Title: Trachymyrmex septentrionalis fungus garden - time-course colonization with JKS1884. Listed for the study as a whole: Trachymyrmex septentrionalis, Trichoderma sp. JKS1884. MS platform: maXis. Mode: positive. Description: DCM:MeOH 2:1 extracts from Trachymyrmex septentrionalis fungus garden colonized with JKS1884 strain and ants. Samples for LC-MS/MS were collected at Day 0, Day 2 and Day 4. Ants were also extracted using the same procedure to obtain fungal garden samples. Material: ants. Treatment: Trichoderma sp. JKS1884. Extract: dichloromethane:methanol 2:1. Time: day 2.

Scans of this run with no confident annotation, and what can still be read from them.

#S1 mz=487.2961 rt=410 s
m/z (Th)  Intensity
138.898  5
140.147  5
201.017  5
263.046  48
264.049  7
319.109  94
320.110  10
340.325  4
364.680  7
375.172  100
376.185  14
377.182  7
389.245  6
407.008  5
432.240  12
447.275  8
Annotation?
Ion C29H44O4P+, likely [M+H]+ of C29H43O4P; structure open. A better scan would help confirm this. Estimated probability 0.88.
Assigned peaks: 319.109 = C17H20O4P+; 375.172 = C21H28O4P+
Possible structures for C29H43O4P [M+H]+ (probability): CC(C)(C)c1cc2c(c(C(C)(C)C)c1)OP(=O)(O)Oc1c(cc(C(C)(C)C)cc1C(C)(C)C)C2 (43%); CC(C)(C)c1ccc2c(C(C)(C)C)c1Cc1c(C(C)(C)C)ccc(c1C(C)(C)C)OP(=O)(O)O2 (3%); COP1(=O)Oc2c(cc(C(C)(C)C)cc2C(C)(C)C)-c2cc(C(C)(C)C)cc(C(C)(C)C)c2O1 (3%); CC(C)(C)c1cc2c(c(C(C)(C)C)c1)Cc1c(cc(C(C)(C)C)cc1C(C)(C)C)OP(=O)(O)O2 (3%); not listed (48%)

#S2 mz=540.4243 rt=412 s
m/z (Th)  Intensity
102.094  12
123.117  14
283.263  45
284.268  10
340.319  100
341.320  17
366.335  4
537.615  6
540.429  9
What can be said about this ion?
Tentative composition C31H58NO6+. A better scan would help confirm this.

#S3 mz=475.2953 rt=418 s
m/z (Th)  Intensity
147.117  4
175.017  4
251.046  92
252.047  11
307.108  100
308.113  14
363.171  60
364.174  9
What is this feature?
Tentative composition C28H44O4P+. A better scan would help confirm this.

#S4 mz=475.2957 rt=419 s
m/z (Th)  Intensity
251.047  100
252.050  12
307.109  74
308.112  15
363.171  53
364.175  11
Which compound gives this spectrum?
Ion C28H44O4P+, likely [M+H]+ of C28H43O4P; structure open. Estimated probability 0.90.
Assigned peaks: 251.047 = C12H12O4P+; 307.109 = C16H20O4P+
Possible structures for C28H43O4P [M+H]+ (probability): bis(2,4-ditert-butylphenyl) hydrogen phosphate, CC(C)(C)c1ccc(OP(=O)(O)Oc2ccc(C(C)(C)C)cc2C(C)(C)C)c(C(C)(C)C)c1 (30%); bis(2,6-ditert-butylphenyl) hydrogen phosphate, CC(C)(C)c1cccc(C(C)(C)C)c1OP(=O)(O)Oc1c(C(C)(C)C)cccc1C(C)(C)C (7%); CC(C)(C)CC(C)(C)c1ccc(OP(=O)(O)Oc2ccc(C(C)(C)CC(C)(C)C)cc2)cc1 (4%); bis(3,5-ditert-butylphenyl) hydrogen phosphate, CC(C)(C)c1cc(OP(=O)(O)Oc2cc(C(C)(C)C)cc(C(C)(C)C)c2)cc(C(C)(C)C)c1 (3%); not listed (56%)

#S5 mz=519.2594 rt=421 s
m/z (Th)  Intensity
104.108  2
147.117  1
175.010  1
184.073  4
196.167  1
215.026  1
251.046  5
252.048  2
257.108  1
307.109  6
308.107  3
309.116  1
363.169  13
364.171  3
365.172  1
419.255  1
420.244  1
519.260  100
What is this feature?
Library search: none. No confident formula. Small ions: 147.117 C11H15+, 104.108 C5H14NO+.

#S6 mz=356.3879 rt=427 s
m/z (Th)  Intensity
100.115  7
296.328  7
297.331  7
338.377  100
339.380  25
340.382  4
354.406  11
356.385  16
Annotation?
Tentative composition C23H50NO+. This spectrum alone may not be enough to confirm it.

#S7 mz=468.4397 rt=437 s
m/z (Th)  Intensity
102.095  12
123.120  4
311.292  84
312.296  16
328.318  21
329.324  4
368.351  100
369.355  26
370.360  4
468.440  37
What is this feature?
Composition C29H58NO3+; not identified further. A better scan would help confirm this.

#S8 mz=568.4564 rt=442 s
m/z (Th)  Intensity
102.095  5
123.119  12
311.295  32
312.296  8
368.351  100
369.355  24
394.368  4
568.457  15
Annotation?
Tentative composition C33H62NO6+. A better scan would help confirm this.

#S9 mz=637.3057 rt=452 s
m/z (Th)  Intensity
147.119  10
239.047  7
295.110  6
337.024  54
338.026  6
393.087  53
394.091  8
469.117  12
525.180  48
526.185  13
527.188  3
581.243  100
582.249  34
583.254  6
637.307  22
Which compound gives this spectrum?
Tentative composition C33H51O8P2+. Estimated probability 0.58.
Assigned peaks: 147.119 = C11H15+; 337.024 = C11H15O8P2+; 393.087 = C15H23O8P2+; 469.117 = C21H27O8P2+; 525.180 = C25H35O8P2+; 581.243 = C29H43O8P2+ (loss of C4H8); 637.307 = C33H51O8P2+ precursor
Possible structures for C33H50O8P2 [M+H]+ (probability): CC(C)(C)c1ccc(OP2(=O)OCC3(CO2)COP(=O)(Oc2ccc(C(C)(C)C)cc2C(C)(C)C)OC3)c(C(C)(C)C)c1 (47%); not listed (53%)

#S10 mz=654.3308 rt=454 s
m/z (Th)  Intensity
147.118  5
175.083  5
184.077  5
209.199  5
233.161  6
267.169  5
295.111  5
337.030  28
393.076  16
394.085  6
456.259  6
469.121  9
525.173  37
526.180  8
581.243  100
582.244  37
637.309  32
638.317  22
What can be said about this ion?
Tentative composition C33H54NO8P2+. A better scan would help confirm this. Estimated probability 0.83.
Assigned peaks: 147.118 = C11H15+; 184.077 = C12H10NO+; 295.111 = C15H20O4P+; 394.085 = C14H22NO8P2+; 469.121 = C21H27O8P2+; 526.180 = C24H34NO8P2+; 581.243 = C29H43O8P2+ (loss of C4H11N); 637.309 = C33H51O8P2+ (loss of NH3); 638.317 = C33H52O8P2+•

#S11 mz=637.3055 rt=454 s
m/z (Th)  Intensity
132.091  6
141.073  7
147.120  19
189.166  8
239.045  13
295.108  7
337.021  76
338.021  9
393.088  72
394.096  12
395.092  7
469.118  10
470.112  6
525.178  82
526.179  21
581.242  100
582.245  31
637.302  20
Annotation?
Tentative composition C33H51O8P2+.

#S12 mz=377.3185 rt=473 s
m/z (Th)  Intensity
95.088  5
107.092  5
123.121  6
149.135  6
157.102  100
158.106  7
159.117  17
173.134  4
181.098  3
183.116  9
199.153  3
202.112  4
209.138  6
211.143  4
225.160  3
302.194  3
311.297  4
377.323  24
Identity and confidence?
Composition C28H41+; not identified further. A better scan would help confirm this. Estimated probability 0.90.
Assigned peaks: 157.102 = C12H13+; 159.117 = C12H15+; 173.134 = C13H17+; 377.323 = C28H41+ precursor

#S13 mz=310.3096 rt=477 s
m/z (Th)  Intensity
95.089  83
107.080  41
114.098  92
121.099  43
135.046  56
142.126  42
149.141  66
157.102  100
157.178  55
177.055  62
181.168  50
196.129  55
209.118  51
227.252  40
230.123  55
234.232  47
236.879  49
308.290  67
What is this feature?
Tentative composition C20H40NO+. Some main peaks are unassigned, so the spectrum may be mixed.

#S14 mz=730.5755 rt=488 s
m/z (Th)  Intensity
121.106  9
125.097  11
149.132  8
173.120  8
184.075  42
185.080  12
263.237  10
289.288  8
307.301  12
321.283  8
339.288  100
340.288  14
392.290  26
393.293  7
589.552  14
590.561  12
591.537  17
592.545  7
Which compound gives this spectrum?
Tentative composition C41H81NO7P+.

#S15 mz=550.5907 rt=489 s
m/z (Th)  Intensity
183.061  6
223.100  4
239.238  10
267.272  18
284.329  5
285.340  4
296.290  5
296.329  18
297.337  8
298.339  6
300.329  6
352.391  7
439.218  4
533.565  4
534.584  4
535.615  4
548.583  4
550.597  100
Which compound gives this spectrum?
Tentative composition C37H76NO+.

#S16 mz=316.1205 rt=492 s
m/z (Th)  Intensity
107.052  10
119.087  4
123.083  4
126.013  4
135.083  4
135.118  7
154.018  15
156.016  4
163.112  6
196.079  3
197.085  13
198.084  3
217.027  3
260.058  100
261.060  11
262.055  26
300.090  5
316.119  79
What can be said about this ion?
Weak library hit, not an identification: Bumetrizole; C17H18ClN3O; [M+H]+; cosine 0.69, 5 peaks. No confident formula. Small ions: 135.118 C10H15+.

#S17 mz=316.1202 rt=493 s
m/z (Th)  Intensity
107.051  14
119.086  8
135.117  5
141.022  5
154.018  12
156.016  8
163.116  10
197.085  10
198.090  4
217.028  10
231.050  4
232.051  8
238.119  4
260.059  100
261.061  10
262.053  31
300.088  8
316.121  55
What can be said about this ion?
Tentatively Bumetrizole, Cc1cc(-n2nc3ccc(Cl)cc3n2)c(O)c(C(C)(C)C)c1 (C17H18ClN3O, [M+H]+). Class: Azoles. A better scan would help confirm this. Estimated probability 0.53.
Assigned peaks: 119.086 = C9H11+; 135.117 = C10H15+; 141.022 = C6H6ClN2+; 154.018 = C6H5ClN3+; 197.085 = C10H14ClN2+; 260.059 = C13H11ClN3O+ (loss of C4H8); 316.121 = C17H19ClN3O+ precursor
Possible structures for C17H18ClN3O [M+H]+ (probability): Bumetrizole, Cc1cc(-n2nc3ccc(Cl)cc3n2)c(O)c(C(C)(C)C)c1 (53%); not listed (47%)

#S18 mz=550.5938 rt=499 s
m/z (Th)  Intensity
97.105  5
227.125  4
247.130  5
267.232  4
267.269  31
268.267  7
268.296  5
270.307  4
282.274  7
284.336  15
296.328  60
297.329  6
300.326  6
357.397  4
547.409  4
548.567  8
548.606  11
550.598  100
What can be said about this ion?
Tentative composition C37H76NO+. A better scan would help confirm this.

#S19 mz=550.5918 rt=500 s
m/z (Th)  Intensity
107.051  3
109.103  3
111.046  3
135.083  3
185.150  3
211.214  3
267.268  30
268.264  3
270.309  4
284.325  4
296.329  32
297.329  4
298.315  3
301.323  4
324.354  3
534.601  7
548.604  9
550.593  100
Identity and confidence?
Tentative composition C37H76NO+. A better scan would help confirm this.

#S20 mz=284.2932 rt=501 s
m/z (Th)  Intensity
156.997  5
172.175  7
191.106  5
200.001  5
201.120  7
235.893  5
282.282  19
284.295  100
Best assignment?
Tentative composition C18H38NO+.

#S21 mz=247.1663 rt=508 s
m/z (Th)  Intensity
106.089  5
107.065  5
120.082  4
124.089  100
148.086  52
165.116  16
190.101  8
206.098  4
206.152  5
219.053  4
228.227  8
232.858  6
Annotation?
Composition C12H19N6+; not identified further. A better scan would help confirm this. Estimated probability 0.95.
Assigned peaks: 120.082 = C8H10N+; 124.089 = C6H10N3+

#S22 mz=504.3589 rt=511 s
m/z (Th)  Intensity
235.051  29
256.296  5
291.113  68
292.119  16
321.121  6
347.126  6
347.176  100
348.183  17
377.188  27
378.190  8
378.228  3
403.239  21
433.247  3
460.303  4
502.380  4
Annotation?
Tentative composition C30H51NO3P+. A better scan would help confirm this.

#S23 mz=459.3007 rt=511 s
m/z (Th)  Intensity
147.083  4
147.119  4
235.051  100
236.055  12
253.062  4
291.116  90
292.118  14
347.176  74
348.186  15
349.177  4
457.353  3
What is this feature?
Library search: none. Tentative formulas, best first: C30H39N2O2+ (56% of fragment height).

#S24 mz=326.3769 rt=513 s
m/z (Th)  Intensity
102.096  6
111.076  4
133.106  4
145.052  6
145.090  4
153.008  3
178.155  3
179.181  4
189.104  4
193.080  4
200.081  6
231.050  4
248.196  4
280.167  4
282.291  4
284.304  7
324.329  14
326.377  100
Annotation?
Composition C22H48N+; not identified further. A better scan would help confirm this.

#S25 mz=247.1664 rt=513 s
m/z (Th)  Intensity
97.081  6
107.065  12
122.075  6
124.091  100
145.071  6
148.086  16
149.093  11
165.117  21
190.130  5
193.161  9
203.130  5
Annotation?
Composition C12H19N6+; not identified further. A better scan would help confirm this. Some main peaks are unassigned, so the spectrum may be mixed.
